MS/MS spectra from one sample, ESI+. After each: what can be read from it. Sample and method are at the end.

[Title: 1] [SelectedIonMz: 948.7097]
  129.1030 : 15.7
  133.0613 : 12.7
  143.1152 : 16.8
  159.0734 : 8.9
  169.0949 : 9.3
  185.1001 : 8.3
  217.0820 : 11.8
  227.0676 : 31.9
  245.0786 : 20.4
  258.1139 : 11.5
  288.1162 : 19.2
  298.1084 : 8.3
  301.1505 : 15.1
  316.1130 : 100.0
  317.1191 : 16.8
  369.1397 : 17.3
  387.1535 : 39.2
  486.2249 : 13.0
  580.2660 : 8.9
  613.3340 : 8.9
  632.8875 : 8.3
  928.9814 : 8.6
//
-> Fragments with one fitting formula: 129.1030 C6H13N2O+. No confident formula. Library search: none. Eluted at 4.0 min.

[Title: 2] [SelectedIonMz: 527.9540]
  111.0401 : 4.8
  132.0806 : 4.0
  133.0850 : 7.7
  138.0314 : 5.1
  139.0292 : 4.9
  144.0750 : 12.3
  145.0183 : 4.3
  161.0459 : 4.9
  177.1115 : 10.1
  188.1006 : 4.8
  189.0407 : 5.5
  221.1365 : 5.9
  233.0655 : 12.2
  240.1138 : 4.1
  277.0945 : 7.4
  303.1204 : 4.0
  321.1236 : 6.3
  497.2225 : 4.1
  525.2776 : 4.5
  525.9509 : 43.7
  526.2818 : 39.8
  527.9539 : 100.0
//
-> Fragments with one fitting formula: 144.0750 C5H10N3O2+, 132.0806 C9H10N+. No confident formula. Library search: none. Eluted at 5.3 min.

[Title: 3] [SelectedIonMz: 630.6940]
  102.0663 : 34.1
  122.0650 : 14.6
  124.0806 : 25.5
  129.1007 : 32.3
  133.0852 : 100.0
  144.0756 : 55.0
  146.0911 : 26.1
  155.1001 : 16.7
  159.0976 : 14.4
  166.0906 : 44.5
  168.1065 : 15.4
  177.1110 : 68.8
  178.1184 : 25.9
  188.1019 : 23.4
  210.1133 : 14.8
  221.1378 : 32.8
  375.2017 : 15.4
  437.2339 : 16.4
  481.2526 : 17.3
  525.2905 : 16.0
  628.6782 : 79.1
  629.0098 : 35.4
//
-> Fragments with one fitting formula: 146.0911 C5H12N3O2+, 144.0756 C5H10N3O2+. No confident formula. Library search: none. Eluted at 5.6 min.

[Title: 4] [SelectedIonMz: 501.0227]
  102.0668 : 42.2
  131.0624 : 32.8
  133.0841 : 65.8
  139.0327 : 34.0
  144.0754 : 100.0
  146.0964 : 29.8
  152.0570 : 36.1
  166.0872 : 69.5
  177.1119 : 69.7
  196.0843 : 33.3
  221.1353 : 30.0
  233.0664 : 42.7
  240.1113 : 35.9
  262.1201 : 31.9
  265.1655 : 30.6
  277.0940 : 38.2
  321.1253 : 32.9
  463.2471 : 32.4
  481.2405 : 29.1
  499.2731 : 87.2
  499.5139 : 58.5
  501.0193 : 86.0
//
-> Fragments with one fitting formula: 146.0964 C10H12N+, 144.0754 C5H10N3O2+. No confident formula. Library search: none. Eluted at 5.6 min.

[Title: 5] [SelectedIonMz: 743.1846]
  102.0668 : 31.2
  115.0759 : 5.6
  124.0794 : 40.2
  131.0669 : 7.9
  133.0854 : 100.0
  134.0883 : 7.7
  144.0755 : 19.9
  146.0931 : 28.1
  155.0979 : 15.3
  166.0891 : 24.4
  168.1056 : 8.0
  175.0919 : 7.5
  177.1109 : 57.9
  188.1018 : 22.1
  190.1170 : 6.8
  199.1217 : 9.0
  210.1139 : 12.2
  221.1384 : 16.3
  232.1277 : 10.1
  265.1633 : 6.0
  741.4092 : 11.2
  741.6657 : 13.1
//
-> Fragments with one fitting formula: 144.0755 C5H10N3O2+, 115.0759 C6H11O2+. No confident formula. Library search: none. Eluted at 6.1 min.

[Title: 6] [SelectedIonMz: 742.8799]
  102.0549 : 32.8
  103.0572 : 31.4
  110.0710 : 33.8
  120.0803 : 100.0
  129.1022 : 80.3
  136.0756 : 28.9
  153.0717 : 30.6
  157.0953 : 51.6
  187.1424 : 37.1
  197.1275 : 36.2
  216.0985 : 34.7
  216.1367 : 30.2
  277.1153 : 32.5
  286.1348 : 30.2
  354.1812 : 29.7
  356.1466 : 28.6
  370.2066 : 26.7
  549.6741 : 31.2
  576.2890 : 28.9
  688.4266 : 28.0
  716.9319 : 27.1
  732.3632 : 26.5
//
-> Fragments with one fitting formula: 120.0803 C8H10N+, 102.0549 C4H8NO2+. No confident formula. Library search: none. Eluted at 7.0 min.

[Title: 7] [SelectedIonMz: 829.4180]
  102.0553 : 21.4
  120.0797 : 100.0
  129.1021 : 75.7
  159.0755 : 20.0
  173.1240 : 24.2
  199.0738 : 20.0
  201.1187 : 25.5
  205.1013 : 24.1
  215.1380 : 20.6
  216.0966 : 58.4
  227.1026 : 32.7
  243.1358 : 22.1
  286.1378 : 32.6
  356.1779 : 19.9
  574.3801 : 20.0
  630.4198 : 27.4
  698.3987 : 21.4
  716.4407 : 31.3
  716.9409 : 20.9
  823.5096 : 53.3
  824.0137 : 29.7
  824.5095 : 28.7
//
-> Fragments with one fitting formula: 102.0553 C4H8NO2+. No confident formula. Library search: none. Eluted at 7.0 min.

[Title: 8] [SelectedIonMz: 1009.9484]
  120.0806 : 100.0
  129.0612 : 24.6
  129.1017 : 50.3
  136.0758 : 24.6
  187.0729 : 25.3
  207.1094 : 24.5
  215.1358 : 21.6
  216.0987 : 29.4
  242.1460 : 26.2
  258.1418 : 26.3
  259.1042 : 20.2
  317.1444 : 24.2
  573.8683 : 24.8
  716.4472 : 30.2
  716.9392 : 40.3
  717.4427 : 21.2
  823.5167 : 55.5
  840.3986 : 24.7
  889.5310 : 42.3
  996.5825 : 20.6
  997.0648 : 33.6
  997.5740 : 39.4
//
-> Fragments with one fitting formula: 120.0806 C8H10N+. No confident formula. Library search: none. Eluted at 7.0 min.

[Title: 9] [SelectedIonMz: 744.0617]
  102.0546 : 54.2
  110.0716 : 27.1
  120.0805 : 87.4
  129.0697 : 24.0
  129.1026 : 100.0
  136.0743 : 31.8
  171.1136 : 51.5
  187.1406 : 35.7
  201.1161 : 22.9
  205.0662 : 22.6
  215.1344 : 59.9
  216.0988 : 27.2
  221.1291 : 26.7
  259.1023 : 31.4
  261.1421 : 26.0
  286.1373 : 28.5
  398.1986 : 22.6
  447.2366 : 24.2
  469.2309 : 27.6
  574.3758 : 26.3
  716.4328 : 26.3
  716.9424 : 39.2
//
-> Fragments with one fitting formula: 129.0697 C10H9+, 120.0805 C8H10N+, 102.0546 C4H8NO2+. No confident formula. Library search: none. Eluted at 7.2 min.

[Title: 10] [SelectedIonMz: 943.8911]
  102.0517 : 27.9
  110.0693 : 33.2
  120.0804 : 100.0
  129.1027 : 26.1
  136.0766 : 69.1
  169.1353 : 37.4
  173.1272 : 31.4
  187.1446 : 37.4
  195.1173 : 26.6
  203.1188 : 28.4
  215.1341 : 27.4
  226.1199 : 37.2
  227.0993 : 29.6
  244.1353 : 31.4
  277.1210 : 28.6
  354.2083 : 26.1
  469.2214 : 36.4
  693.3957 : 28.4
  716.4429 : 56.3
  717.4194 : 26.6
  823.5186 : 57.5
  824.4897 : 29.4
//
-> Fragments with one fitting formula: 129.1027 C6H13N2O+, 120.0804 C8H10N+. No confident formula. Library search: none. Eluted at 7.5 min.

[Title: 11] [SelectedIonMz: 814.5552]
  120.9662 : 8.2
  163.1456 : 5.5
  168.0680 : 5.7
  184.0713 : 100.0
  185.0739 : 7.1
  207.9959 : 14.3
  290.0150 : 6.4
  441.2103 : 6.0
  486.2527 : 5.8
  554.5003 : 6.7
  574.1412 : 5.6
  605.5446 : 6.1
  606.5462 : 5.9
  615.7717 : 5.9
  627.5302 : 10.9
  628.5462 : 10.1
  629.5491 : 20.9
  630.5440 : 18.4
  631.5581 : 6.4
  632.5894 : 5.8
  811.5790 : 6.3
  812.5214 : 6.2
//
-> Best ion formula, uncertain: C42H82NNaO10P+. Class: Glycerophospholipids. Eluted at 12.0 min.
Assigned peaks: 207.9959 C3H8NNaO6P+

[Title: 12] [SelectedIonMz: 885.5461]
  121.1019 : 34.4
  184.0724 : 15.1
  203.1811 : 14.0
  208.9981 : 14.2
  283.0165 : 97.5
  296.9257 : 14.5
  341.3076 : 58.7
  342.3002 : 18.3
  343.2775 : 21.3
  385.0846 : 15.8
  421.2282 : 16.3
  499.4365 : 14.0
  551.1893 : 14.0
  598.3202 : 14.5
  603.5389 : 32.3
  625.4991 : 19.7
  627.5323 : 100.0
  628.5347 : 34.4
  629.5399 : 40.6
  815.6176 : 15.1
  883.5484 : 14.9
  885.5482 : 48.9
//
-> Best ion formula, uncertain: C45H83NaO13P+. Eluted at 12.4 min.
Assigned peaks: 121.1019 C9H13+; 885.5482 C45H83NaO13P+ (precursor)

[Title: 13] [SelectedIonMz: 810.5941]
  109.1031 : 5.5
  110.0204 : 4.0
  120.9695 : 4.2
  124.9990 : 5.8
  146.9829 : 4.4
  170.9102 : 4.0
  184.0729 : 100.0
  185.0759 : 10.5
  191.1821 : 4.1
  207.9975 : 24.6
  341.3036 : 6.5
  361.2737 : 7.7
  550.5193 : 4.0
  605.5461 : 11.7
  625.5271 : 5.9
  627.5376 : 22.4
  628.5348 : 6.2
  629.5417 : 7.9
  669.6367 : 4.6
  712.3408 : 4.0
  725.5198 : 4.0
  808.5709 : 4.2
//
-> Likely formula C46H84NO8P ([M+H]+, ion C46H85NO8P+). Class: Glycerophospholipids. Eluted at 12.6 min.
Assigned peaks: 120.9695 C2H2O4P+; 124.9990 C2H6O4P+; 146.9829 C4H4O4P+; 184.0729 C5H15NO4P+; 341.3036 C21H41O3+; 361.2737 C23H37O3+; 550.5193 C35H68NO3+; 605.5461 C39H73O4+; 627.5376 C41H71O4+; 725.5198 C45H74O5P+ (CH11NO3 lost)

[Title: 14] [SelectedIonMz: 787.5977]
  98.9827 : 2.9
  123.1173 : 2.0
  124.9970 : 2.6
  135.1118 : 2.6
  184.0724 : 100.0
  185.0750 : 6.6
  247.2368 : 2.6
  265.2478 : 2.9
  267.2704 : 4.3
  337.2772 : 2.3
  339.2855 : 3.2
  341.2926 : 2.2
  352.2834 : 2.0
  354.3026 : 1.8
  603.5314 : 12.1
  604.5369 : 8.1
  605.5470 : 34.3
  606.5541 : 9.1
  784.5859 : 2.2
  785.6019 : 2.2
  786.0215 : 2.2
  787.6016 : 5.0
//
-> Best ion formula, uncertain: C44H85NO8P+. The selected precursor is its M+1 isotope peak. Eluted at 12.8 min.

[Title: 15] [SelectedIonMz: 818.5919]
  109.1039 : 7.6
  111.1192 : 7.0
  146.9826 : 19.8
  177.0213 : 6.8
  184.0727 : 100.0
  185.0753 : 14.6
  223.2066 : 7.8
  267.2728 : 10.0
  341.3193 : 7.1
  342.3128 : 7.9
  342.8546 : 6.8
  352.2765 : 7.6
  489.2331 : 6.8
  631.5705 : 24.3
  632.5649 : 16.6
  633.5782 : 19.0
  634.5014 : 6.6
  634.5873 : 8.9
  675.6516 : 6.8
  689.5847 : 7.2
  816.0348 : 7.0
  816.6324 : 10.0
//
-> Probably PC 36:2;O2, C44H84NO10P, as [M+H]+. Eluted at 13.0 min.
Assigned peaks: 146.9826 C4H4O4P+; 184.0727 C5H15NO4P+; 223.2066 C15H27O+; 341.3193 C25H41+; 342.3128 C24H40N+; 633.5782 C41H77O4+; 634.5014 C38H68NO6+; 634.5873 C37H81NO4P+

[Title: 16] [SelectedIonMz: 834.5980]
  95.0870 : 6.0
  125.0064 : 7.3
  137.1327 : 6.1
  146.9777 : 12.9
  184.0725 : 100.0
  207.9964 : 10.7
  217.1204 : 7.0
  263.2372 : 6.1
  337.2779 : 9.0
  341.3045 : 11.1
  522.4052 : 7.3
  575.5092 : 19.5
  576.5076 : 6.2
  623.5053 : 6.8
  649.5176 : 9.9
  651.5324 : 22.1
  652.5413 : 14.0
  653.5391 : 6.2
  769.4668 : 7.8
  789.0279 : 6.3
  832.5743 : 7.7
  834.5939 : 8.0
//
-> Likely formula C48H84NO8P ([M+H]+, ion C48H85NO8P+). Eluted at 13.5 min.
Assigned peaks: 137.1327 C10H17+; 184.0725 C5H15NO4P+; 217.1204 C14H17O2+; 263.2372 C18H31O+; 341.3045 C21H41O3+; 522.4052 C31H57NO3P+; 623.5053 C41H67O4+; 834.5939 C48H85NO8P+ (precursor)

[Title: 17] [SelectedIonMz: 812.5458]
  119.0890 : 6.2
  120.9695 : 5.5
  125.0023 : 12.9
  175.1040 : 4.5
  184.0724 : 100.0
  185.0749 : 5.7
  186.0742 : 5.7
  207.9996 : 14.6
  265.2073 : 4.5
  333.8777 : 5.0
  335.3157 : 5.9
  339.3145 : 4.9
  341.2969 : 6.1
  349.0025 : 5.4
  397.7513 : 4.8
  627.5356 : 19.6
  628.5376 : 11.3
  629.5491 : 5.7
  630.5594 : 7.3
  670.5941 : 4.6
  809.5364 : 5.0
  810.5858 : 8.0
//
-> Likely formula C44H78NO10P ([M+H]+, ion C44H79NO10P+). Class: Glycerophospholipids. Eluted at 14.0 min.
Assigned peaks: 120.9695 C2H2O4P+; 184.0724 C5H15NO4P+; 207.9996 C5H7NO6P+; 627.5356 C41H71O4+; 628.5376 C37H75NO4P+; 629.5491 C41H73O4+

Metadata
Species: Homo sapiens
MS platform: maXis
Run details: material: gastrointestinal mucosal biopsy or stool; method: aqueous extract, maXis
Study: Human dataset
